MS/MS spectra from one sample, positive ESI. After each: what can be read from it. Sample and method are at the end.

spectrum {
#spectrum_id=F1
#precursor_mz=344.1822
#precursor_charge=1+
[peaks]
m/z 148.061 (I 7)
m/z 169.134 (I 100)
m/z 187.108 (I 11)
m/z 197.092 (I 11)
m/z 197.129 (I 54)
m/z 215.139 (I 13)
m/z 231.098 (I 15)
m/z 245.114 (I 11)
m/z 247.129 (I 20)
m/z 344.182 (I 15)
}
Tentatively Pro-Val-Glu, CC(C)C(NC(=O)C1CCCN1)C(=O)NC(CCC(=O)O)C(=O)O or a related isomer (C15H25N3O6, [M+H]+). Confidence 0.51. tR 36 s.
Peak assignments: 148.061 C5H10NO4+; 169.134 C9H17N2O+; 187.108 C8H15N2O3+; 197.092 C9H13N2O3+; 197.129 C10H17N2O2+; 215.139 C10H19N2O3+; 231.098 C9H15N2O5+; 245.114 C10H17N2O5+; 247.129 C10H19N2O5+; 344.182 C15H26N3O6+ precursor

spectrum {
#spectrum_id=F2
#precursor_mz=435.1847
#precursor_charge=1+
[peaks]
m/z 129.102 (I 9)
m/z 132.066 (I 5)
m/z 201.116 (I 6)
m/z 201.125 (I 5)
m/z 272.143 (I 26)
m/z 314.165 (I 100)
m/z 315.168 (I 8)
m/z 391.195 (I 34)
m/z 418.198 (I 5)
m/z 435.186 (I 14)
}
Precursor loses CO2 to 391.195. Small ions: 129.102 C6H13N2O+. No confident formula. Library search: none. tR 37 s.

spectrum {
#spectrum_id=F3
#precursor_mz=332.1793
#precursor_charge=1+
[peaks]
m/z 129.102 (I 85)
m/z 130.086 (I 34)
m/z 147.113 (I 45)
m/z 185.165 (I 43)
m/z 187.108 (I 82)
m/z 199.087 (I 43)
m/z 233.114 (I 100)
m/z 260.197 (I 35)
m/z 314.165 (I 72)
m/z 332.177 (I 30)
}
Small ions: 147.113 C6H15N2O2+, 130.086 C6H12NO2+, 129.102 C6H13N2O+. No confident formula. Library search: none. tR 38 s.

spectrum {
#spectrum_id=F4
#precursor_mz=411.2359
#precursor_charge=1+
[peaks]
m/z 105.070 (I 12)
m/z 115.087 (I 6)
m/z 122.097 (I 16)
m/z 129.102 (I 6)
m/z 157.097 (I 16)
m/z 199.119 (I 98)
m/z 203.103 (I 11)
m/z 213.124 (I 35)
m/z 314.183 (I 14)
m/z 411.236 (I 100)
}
Small ions: 157.097 C7H13N2O2+, 129.102 C6H13N2O+, 122.097 C8H12N+, 115.087 C5H11N2O+, 105.070 C8H9+. Formula candidates: C18H31N6O5+ (score 0.11, explains 88%). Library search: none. tR 40 s.

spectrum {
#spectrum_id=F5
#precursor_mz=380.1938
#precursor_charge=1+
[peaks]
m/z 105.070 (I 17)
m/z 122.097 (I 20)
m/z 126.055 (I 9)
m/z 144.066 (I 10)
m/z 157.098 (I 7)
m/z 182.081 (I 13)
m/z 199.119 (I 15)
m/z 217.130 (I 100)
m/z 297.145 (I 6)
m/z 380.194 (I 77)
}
Tentatively CC(=O)NC(CCCN=C(N)N)C(=O)NC(Cc1ccc(O)cc1)C(=O)O or a related isomer (C17H25N5O5, [M+H]+). Confidence 0.50. tR 43 s.
Chance of each structure for C17H25N5O5 [M+H]+: CC(=O)NC(CCCN=C(N)N)C(=O)NC(Cc1ccc(O)cc1)C(=O)O, p=25%; none of these, p=75%
Peak assignments: 105.070 C8H9+; 122.097 C8H12N+; 126.055 C6H8NO2+; 144.066 C6H10NO3+; 157.098 C7H13N2O2+; 182.081 C9H12NO3+; 199.119 C8H15N4O2+; 217.130 C8H17N4O3+; 297.145 C14H21N2O5+; 380.194 C17H26N5O5+ precursor

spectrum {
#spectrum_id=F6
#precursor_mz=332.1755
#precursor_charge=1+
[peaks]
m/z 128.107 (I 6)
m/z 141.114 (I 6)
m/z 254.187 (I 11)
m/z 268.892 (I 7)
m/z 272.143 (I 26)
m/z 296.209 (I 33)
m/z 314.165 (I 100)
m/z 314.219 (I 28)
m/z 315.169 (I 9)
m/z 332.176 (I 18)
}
Best ion formula, uncertain: C21H22N3O+. Confidence 0.56. tR 46 s.
Peak assignments: 128.107 C7H14NO+; 272.143 C20H18N+; 314.165 C21H20N3+; 332.176 C21H22N3O+ precursor

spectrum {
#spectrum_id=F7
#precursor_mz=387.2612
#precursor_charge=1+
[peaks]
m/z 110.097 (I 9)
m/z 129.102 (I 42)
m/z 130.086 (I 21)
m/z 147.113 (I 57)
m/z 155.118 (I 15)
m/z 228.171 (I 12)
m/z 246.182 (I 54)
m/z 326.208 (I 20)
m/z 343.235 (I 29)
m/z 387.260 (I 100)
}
Formula candidates: C18H35N4O5+ (score 0.64, explains 94%). The first would be C18H34N4O5 as [M+H]+. Assuming C18H35N4O5+: assigned ions: 343.235 C16H31N4O4+, 326.208 C16H28N3O4+, 246.182 C11H24N3O3+, 228.171 C11H22N3O2+, 155.118 C8H15N2O+, 147.113 C6H15N2O2+, 130.086 C6H12NO2+, 129.102 C6H13N2O+, 110.097 C7H12N+. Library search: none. tR 57 s.

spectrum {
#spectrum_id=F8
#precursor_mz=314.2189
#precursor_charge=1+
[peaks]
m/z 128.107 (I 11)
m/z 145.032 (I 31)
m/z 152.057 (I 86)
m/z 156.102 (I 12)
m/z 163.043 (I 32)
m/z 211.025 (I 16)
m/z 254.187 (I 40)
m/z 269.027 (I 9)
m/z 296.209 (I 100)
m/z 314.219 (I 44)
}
Tentatively Acetyl-leucyl-argininal, CC(=O)NC(CC(C)C)C(=O)NC(C=O)CCCNC(=N)N or a related isomer (C14H27N5O3, [M+H]+). Confidence 0.50. tR 81 s.
Chance of each structure for C14H27N5O3 [M+H]+: Acetyl-leucyl-argininal, CC(=O)NC(CC(C)C)C(=O)NC(C=O)CCCNC(=N)N, p=16%; none of these, p=84%
Peak assignments: 128.107 C7H14NO+; 152.057 C5H6N5O+; 156.102 C8H14NO2+; 254.187 C13H24N3O2+; 296.209 C14H26N5O2+; 314.219 C14H28N5O3+ precursor

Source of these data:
Sample origin: Bacillus sp. OK061
Acquired on: Q Exactive
Preparation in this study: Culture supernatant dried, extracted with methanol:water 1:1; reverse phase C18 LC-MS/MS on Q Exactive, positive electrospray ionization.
Material: culture supernatant
Strain: Bacillus sp. OK061
Extract: methanol-water (1:1)
Method: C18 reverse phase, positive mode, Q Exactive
Medium: R2A
Data set: Populus trees 153 microbial isolates
MassIVE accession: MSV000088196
